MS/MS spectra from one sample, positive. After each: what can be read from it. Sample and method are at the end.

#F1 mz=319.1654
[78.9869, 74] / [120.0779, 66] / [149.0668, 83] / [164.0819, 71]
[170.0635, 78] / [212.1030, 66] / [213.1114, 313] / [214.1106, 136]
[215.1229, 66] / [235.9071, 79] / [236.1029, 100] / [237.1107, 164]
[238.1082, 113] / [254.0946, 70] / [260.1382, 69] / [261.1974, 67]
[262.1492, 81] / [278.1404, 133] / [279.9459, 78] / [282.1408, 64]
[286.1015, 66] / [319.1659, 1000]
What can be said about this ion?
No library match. Tentative formulas, best first: C17H23N2O4+, score 0.23. Elutes at 12.6 min.

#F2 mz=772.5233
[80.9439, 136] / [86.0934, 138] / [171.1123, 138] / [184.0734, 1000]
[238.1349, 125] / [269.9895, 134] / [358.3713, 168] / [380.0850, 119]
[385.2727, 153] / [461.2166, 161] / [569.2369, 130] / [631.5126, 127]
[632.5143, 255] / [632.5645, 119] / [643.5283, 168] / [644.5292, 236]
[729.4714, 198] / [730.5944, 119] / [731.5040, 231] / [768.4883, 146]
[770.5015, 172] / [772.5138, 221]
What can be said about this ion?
Best ion formula, uncertain: C45H75NO7P+. Elutes at 11.0 min.

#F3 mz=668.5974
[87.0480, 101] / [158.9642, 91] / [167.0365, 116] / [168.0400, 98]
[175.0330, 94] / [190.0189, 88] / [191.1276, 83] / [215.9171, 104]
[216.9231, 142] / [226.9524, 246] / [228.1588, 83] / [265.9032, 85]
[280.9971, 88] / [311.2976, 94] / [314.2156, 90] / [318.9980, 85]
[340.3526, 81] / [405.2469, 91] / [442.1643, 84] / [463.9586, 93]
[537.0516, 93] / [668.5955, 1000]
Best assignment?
Ion formula C42H79NNaO3+; adduct and structure open. Another ion of the same compound would help confirm this. Elutes at 11.6 min.

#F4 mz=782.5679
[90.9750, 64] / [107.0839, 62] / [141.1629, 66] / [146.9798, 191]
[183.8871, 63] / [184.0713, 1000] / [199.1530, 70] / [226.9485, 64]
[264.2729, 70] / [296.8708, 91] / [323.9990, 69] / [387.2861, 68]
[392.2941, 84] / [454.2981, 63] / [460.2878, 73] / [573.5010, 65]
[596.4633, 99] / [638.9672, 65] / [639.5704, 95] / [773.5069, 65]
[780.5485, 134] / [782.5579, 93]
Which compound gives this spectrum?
Best ion formula, uncertain: C44H81NO8P+. Elutes at 12.7 min.

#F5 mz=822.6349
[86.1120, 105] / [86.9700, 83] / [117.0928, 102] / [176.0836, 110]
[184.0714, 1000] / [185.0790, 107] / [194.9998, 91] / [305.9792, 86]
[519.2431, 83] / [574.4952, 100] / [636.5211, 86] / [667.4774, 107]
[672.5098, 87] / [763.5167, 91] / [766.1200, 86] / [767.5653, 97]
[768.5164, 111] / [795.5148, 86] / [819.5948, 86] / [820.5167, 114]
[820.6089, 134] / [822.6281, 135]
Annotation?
Best ion formula, uncertain: C48H89NO7P+. Elutes at 9.9 min.

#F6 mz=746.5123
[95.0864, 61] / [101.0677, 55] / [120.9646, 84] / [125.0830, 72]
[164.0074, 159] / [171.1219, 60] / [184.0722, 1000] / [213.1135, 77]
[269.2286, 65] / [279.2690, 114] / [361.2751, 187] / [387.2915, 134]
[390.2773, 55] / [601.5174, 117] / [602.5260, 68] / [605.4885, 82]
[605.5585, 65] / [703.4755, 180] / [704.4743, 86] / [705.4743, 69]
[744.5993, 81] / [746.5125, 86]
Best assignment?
Best ion formula, uncertain: C43H73NO7P+. Likely class: Glycerophospholipids. Elutes at 9.9 min.

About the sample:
Mass spectrometer: maXis
Study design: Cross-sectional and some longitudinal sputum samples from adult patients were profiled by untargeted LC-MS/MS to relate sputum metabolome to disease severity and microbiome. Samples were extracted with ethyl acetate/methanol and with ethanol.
Run type: blank
Method: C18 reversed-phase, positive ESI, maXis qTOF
Data set: Cross Sectional CF Sputum Samples
Accession: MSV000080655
